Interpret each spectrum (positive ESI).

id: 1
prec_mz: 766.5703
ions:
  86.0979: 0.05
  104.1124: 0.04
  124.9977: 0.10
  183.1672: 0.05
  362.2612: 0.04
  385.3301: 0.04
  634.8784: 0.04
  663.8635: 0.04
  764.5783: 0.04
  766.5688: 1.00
A weak lead: PC 36:3, C44H82NO8P, [M+H-H2O]+. Retention time: 17.7 min.

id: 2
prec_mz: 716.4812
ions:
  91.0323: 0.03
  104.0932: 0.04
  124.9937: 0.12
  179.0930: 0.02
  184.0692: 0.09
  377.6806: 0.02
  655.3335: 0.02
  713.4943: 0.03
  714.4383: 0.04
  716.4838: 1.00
A weak lead: PS O-32:3, C38H70NO9P, [M+H]+. Retention time: 20.6 min.

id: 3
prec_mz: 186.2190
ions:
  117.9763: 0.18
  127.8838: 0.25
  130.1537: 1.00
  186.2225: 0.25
Ion formula C12H28N+; adduct and structure open. This scan alone may not settle the call. Much of the strong signal is not assigned to this ion. Retention time: 21.7 min.

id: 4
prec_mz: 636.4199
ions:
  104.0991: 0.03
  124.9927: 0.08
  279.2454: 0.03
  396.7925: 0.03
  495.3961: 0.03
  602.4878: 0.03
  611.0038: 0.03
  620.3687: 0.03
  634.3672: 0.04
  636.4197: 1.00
Ion formula probably C32H63NO9P+. Retention time: 21.9 min.

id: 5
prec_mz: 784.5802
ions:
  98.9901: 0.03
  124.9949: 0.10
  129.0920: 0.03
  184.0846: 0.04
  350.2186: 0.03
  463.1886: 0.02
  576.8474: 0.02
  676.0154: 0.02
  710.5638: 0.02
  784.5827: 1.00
Ion formula probably C44H83NO8P+. Retention time: 14.6 min.

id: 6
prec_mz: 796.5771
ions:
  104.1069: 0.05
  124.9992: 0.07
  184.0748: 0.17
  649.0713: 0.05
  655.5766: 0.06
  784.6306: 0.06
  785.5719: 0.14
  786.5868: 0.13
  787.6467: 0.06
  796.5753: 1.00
Ion formula probably C45H83NO8P+. Retention time: 20.7 min.

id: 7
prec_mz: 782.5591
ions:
  95.0768: 0.04
  98.9772: 0.15
  104.1070: 0.22  # C5H14NO+
  105.1183: 0.06
  124.9962: 0.68
  184.0735: 1.00
  185.0844: 0.04
  759.5676: 0.03
  780.5324: 0.05
  782.5659: 0.26  # C44H81NO8P+ precursor
A weak lead: PC O-36:5;O, C44H80NO8P, [M+H]+. Confidence 0.57. Retention time: 18.5 min.

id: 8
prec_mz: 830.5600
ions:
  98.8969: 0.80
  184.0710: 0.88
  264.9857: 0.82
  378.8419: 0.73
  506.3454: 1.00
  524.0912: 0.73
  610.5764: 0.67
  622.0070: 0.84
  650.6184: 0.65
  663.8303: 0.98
Ion formula probably C46H82NNaO8P+. This ion alone may not settle the call. Retention time: 18.9 min.

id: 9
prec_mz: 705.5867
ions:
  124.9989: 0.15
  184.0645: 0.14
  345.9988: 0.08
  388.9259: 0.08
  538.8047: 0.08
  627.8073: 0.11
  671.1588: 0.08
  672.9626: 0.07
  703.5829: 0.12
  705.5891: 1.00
Ion formula probably C39H82N2O6P+. Retention time: 15.7 min.

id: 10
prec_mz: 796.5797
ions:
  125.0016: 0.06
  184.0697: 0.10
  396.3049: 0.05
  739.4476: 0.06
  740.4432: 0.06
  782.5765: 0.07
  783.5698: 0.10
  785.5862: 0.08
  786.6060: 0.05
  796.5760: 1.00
Ion formula probably C45H83NO8P+. Retention time: 21.8 min.

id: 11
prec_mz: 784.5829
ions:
  98.9811: 0.02
  104.1004: 0.05
  124.9984: 0.13  # C2H6O4P+
  184.0761: 0.16  # C12H10NO+
  185.0793: 0.01
  502.3292: 0.01  # C26H49NO6P+
  603.5245: 0.01
  780.5455: 0.01
  782.7308: 0.01
  784.5784: 1.00  # C44H83NO8P+ precursor
C44H83NO8P+; most likely C44H82NO8P as [M+H]+. No structure assigned. Confidence 0.95. Retention time: 17.3 min.

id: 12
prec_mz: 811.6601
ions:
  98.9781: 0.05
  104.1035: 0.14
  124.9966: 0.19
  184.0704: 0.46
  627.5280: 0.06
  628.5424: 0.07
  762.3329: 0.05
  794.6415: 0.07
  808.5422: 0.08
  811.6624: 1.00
Ion formula probably C47H92N2O6P+. Retention time: 20.2 min.

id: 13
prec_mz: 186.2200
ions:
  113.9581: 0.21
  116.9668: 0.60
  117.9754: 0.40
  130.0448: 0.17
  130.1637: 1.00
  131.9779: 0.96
Ion formula probably C12H28N+. Much of the strong signal is not assigned to this ion. Retention time: 12.9 min.

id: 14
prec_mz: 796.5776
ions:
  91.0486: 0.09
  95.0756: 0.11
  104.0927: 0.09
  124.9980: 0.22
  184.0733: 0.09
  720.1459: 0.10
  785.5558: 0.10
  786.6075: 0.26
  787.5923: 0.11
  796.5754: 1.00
Ion formula probably C45H83NO8P+. Retention time: 19.4 min.

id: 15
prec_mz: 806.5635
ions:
  98.9820: 0.04
  104.1148: 0.02
  124.9944: 0.06
  146.9788: 0.06
  184.0723: 0.12  # C5H15NO4P+
  623.4913: 0.04
  747.4855: 0.04
  748.4830: 0.07  # C42H71NO8P+ (C4H10 lost)
  749.4978: 0.06
  806.5603: 1.00  # C46H81NO8P+ precursor
C46H81NO8P+; most likely C46H80NO8P as [M+H]+. No structure assigned. Confidence 0.74. Retention time: 20.8 min.

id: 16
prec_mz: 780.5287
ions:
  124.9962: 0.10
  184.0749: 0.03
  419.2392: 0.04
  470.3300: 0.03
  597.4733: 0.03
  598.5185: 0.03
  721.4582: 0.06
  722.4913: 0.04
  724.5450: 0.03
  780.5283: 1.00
Neutral losses: C3H9N to 721.4582. Retention time: 20.3 min.

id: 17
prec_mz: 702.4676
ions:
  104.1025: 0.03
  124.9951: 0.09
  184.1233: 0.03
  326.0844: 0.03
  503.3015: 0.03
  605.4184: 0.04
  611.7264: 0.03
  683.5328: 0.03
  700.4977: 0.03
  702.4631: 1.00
Not annotated. Retention time: 21.9 min.

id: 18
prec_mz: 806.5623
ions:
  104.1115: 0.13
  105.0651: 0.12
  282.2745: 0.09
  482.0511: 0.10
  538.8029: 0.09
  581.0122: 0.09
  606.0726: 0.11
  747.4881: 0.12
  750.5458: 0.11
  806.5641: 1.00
Ion formula C44H82NNaO8P+; adduct and structure open. This ion alone may not settle the call. Retention time: 17.4 min.

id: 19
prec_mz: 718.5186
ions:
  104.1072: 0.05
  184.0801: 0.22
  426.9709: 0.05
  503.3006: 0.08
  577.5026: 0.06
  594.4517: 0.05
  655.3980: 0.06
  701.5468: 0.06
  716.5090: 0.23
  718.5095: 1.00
Neutral losses: C2H8NO4P to 577.5026. Low-mass fragments fit 104.1072 C5H14NO+. Often a marker: 104.1072 (choline); isomers are possible. Retention time: 19.3 min.

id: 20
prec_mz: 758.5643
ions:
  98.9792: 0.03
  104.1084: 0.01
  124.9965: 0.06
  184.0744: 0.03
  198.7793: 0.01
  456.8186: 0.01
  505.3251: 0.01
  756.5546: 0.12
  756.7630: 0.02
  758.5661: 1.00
Ion formula probably C42H81NO8P+. Retention time: 16.2 min.

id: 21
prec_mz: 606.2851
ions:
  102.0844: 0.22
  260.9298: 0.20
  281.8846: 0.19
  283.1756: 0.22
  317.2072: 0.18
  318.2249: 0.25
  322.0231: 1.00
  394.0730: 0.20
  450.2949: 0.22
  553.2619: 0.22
Unassigned. Retention time: 17.2 min.

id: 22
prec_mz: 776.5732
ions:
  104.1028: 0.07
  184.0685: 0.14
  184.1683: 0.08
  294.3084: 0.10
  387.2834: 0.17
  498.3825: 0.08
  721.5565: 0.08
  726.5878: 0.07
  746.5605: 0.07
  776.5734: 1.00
Neutral losses: CH2O to 746.5605. Retention time: 20.6 min.

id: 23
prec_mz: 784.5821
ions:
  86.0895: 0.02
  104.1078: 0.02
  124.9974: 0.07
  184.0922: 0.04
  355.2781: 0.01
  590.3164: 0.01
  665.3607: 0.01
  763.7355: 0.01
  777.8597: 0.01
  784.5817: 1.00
Ion formula probably C44H83NO8P+. Retention time: 15.7 min.

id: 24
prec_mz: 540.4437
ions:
  133.0874: 0.13
  283.1741: 0.11  # C12H27O7+
  327.2003: 1.00  # C14H31O8+
  328.1994: 0.30
  340.1879: 0.07
  354.9413: 0.08
  395.2466: 0.06
  410.2347: 0.06
  465.2838: 0.07
  523.3978: 0.06
Tentatively CCCCCCCCCCCCCCOCCOCCOCCOCCOCCOCCOCCO or a related isomer (C28H58O8, [M+NH4]+). Confidence 0.69. Retention time: 19.1 min.
Structure candidates for C28H58O8 [M+NH4]+, most likely first: CCCCCCCCCCCCCCOCCOCCOCCOCCOCCOCCOCCO: 0.69; other: 0.31

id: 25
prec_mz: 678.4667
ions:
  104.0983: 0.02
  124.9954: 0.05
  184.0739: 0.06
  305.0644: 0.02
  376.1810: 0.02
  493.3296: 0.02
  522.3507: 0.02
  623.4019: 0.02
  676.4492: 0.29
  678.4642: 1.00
Ion formula probably C35H69NO9P+. Retention time: 20.4 min.

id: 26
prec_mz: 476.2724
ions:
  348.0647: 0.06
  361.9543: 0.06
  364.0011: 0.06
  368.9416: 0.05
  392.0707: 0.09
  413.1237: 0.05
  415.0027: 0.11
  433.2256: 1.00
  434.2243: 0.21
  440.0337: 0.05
Ion formula probably C21H44NNaO7P+. Much of the strong signal is not assigned to this ion. Retention time: 15.1 min.

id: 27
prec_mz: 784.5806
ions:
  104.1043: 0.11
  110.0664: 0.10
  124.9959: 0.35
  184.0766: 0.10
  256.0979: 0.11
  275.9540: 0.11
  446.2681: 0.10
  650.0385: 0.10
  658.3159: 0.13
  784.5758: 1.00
Ion formula probably C44H83NO8P+. Retention time: 13.0 min.

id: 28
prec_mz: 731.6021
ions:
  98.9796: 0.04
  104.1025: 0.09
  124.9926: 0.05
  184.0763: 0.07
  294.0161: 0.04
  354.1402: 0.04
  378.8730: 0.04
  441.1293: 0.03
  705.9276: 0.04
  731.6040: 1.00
Ion formula probably C41H84N2O6P+. Retention time: 14.8 min.

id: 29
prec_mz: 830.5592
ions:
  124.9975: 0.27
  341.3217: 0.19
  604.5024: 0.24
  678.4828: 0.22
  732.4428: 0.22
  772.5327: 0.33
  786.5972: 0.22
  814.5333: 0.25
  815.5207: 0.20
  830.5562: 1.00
Ion formula probably C46H82NNaO8P+. This ion alone may not settle the call. Retention time: 20.2 min.

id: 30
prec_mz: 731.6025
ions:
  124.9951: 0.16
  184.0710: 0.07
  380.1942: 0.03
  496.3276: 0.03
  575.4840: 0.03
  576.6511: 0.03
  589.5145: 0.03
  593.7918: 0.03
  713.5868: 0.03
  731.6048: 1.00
Ion formula probably C41H84N2O6P+. Retention time: 16.0 min.

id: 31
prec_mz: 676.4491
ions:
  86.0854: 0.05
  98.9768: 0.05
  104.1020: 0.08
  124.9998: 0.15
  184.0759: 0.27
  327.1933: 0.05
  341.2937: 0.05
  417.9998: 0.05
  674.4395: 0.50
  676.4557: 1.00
Ranked ion formulas (unconfirmed): C35H67NO9P+ (score 0.11, explains 63%). Retention time: 17.6 min.

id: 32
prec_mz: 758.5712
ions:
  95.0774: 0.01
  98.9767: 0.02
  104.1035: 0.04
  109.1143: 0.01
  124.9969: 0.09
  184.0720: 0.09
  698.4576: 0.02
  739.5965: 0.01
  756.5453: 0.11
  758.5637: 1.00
Ion formula C42H81NO8P+; adduct and structure open. This scan alone may not settle the call. Retention time: 20.5 min.

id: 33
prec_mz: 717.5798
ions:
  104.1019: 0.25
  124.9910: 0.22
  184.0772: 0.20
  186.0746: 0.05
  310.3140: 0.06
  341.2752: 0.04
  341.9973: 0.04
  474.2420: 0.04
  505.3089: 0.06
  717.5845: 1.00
Ion formula probably C40H82N2O6P+. This scan alone may not settle the call. Retention time: 20.0 min.

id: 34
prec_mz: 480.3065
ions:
  109.0975: 0.15
  306.2912: 0.06
  308.2775: 0.11
  309.3025: 0.10
  310.1096: 0.06
  313.0361: 0.06
  339.2834: 1.00
  340.2804: 0.21  # C20H38NO3+ (C3H9O4P lost)
  363.9526: 0.07
  366.9867: 0.09
Likely the lipid LPE 18:1 (C23H46NO7P, [M+H]+). Confidence 0.74. Retention time: 15.5 min.

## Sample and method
Species: Homo sapiens
Acquired on: micrOTOF-Q II
Study design: Hospitalized patients with moderate or severe COVID-19 were enrolled in a randomized trial of chloroquine plus placebo versus chloroquine plus colchicine. Blood samples were profiled by LC-MS metabolomics to describe the clinical profile and systemic inflammation.
Clinical group: COVID-19 (SARS-CoV-2), hospitalized
Extract: acetonitrile-methanol (1:1)
Method: reverse phase C18, ESI positive, micrOTOF-Q II
Material: blood
Study: Randomized clinical trial for the treatment of moderate to severe cases of the disease caused by the new coronavirus-2019 with chloroquine and placebo versus chloroquine and colchicine
Keywords: SARS-CoV-2, Covid-19, chloroquine, colchicine, CoronaMassKB
